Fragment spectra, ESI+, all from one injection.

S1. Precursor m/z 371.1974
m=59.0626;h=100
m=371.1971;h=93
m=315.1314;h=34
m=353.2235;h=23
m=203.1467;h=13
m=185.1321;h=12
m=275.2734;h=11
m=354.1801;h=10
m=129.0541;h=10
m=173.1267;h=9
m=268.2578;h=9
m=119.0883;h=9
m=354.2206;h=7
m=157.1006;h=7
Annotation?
Best ion formula, uncertain: C21H27N2O4+. This ion alone may not settle the call. RT = 66 s

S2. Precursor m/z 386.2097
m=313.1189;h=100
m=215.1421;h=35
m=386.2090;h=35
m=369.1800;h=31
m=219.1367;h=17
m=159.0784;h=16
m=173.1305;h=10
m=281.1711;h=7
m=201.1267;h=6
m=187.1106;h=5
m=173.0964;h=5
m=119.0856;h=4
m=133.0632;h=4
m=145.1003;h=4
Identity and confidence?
Tentative formulas, best first: C21H28N3O4+ (score 0.33, explains 73%). RT = 67 s

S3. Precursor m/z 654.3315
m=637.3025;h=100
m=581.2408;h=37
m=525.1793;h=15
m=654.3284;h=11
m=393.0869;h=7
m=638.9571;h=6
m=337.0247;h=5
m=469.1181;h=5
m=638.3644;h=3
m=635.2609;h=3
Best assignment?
[M+NH4]+ of C33H50O8P2; best candidate, uncertain: CC(C)(C)c1ccc(OP2(=O)OCC3(CO2)COP(=O)(Oc2ccc(C(C)(C)C)cc2C(C)(C)C)OC3)c(C(C)(C)C)c1. RT = 156 s.
Chance of each structure for C33H50O8P2 [M+NH4]+: CC(C)(C)c1ccc(OP2(=O)OCC3(CO2)COP(=O)(Oc2ccc(C(C)(C)C)cc2C(C)(C)C)OC3)c(C(C)(C)C)c1 63% | other 37%
Peak assignments: m/z 393.0869 C15H23O8P2+ | m/z 469.1181 C21H27O8P2+ | m/z 525.1793 C25H35O8P2+ | m/z 581.2408 C29H43O8P2+ (C4H11N lost) | m/z 637.3025 C33H51O8P2+ (NH3 lost) | m/z 654.3284 precursor

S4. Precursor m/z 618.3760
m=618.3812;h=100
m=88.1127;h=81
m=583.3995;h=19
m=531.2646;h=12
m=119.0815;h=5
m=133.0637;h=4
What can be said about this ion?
By mass alone: 119.0815 C4H11N2O2+, 88.1127 C5H14N+. RT = 158 s

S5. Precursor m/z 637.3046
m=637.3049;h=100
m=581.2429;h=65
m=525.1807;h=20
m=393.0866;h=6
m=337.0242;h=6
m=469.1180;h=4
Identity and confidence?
Best ion formula, uncertain: C33H51O8P2+. This ion alone may not settle the call. RT = 166 s.
Peak assignments: m/z 337.0242 C11H15O8P2+ | m/z 393.0866 C15H23O8P2+ | m/z 469.1180 C21H27O8P2+ | m/z 525.1807 C25H35O8P2+ | m/z 581.2429 C29H43O8P2+ (C4H8 lost) | m/z 637.3049 precursor

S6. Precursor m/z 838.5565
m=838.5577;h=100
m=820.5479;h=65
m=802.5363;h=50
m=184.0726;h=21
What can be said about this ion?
A weak lead: PC 38:6;O2, C46H80NO10P, [M+H]+. RT = 181 s.
Peak assignments: m/z 184.0726 C5H15NO4P+ | m/z 802.5363 C46H77NO8P+ (2 H2O lost) | m/z 820.5479 C46H79NO9P+ (H2O lost) | m/z 838.5577 precursor

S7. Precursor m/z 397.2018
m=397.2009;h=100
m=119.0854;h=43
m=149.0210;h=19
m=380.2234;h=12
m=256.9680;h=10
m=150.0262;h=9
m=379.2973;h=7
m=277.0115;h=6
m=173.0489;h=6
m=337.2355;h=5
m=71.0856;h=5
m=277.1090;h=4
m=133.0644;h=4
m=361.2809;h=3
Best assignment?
By mass alone: 119.0854 C9H11+, 71.0856 C5H11+. RT = 185 s

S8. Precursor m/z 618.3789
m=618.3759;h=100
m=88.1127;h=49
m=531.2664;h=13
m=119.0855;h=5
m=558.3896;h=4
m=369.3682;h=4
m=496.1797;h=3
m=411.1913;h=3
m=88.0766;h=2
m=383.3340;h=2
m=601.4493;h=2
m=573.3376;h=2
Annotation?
By mass alone: 119.0855 C9H11+, 88.1127 C5H14N+. RT = 186 s

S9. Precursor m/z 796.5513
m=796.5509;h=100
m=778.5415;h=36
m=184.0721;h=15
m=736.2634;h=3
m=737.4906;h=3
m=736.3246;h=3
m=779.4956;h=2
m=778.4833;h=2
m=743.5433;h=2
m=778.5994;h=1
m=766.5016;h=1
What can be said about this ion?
Ion C44H79NO9P+, likely [M+H]+ of C44H78NO9P; structure open. Class: Glycerophospholipids. RT = 199 s.
Peak assignments: m/z 184.0721 C9H12O4+• | m/z 778.5415 C44H77NO8P+ (H2O lost) | m/z 796.5509 precursor

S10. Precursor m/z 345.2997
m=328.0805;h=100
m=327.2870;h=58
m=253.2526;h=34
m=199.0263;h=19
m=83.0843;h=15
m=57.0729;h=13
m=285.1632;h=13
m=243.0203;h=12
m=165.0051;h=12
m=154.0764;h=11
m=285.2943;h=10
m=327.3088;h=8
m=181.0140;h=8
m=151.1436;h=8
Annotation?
Best ion formula, uncertain: C20H41O4+. Much of the strong signal is not assigned to this ion. RT = 201 s

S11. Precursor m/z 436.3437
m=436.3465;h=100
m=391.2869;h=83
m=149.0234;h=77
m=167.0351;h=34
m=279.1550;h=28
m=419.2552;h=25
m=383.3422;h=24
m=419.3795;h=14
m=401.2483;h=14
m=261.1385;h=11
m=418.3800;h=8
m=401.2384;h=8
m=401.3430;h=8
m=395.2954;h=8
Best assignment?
Precursor loses C2H7N to 391.2869. RT = 216 s

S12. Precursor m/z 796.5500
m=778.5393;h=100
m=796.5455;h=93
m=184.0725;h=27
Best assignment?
Best ion formula, uncertain: C44H79NO9P+. RT = 236 s.
Peak assignments: m/z 184.0725 C5H15NO4P+ | m/z 778.5393 C44H77NO8P+ (H2O lost) | m/z 796.5455 precursor

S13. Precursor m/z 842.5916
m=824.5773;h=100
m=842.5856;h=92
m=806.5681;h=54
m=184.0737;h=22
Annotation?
A weak lead: PC 38:4;O2, C46H84NO10P, [M+H]+. This ion alone may not settle the call. RT = 238 s.
Peak assignments: m/z 184.0737 C5H15NO4P+ | m/z 806.5681 C46H81NO8P+ (2 H2O lost) | m/z 824.5773 C46H83NO9P+ (H2O lost) | m/z 842.5856 precursor

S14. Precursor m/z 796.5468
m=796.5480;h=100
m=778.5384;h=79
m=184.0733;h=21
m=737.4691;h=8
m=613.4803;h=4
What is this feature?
A weak lead: PC 34:2;O, C42H80NO9P, [M+Na]+. This ion alone may not settle the call. RT = 246 s.
Peak assignments: m/z 737.4691 C39H71NaO9P+ (C3H9N lost) | m/z 778.5384 C42H78NNaO8P+ (H2O lost) | m/z 796.5480 precursor

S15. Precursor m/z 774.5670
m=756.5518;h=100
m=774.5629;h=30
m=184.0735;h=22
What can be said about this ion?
A weak lead: PC 34:2;O, C42H80NO9P, [M+H]+. This scan alone may not settle the call. RT = 263 s.
Peak assignments: m/z 184.0735 C5H15NO4P+ | m/z 756.5518 C42H79NO8P+ (H2O lost) | m/z 774.5629 precursor

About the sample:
Sample origin: Rattus norvegicus
Time: 52 weeks of diet
Feeding state: Fast
Treatment: caloric restriction 40%
Genotype: low capacity runner
Method: reversed phase LC-QTOF
Material: plasma
Study: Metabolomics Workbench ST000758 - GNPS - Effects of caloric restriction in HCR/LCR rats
